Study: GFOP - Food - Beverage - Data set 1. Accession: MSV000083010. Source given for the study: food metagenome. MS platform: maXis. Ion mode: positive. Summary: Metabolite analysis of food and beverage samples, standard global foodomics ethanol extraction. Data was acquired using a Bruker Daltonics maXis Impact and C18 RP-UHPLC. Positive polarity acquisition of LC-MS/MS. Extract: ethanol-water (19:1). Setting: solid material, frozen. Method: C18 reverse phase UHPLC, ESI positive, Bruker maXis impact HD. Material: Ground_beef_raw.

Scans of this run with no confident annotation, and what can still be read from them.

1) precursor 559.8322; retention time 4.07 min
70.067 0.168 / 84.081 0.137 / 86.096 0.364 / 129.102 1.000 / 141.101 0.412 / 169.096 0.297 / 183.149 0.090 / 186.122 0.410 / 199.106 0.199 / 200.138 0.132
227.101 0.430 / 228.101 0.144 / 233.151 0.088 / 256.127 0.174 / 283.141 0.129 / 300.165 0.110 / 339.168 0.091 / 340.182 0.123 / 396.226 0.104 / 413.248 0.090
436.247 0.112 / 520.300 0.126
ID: Low-mass fragments fit 86.096 C5H12N+, 84.081 C5H10N+. Formula: undetermined. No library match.

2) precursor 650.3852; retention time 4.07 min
86.097 0.453 C5H12N+ / 129.101 0.187 C6H13N2O+ / 133.059 0.280 / 141.103 0.230 C7H13N2O+ / 169.097 0.213 / 199.107 0.168 / 199.180 1.000 C11H23N2O+ / 200.183 0.126 / 227.102 0.374 / 227.174 0.166
246.144 0.285 / 256.129 0.123 / 340.182 0.226 / 378.205 0.125 / 455.216 0.111 C20H31N4O8+ / 472.237 0.462 / 473.237 0.118 / 569.828 0.126 / 574.996 0.366 / 575.331 0.315
575.662 0.167 / 626.372 0.201
ID: Best ion formula, uncertain: C29H53N7NaO8+. This ion alone may not settle the call.

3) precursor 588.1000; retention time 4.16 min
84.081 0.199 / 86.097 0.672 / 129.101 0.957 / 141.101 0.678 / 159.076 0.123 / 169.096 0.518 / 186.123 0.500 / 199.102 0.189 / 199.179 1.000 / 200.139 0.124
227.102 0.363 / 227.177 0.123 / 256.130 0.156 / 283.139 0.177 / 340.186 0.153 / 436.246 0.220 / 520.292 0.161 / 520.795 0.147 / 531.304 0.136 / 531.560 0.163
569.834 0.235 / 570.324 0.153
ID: Low-mass fragments fit 86.097 C5H12N+, 84.081 C5H10N+. Formula: undetermined. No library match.
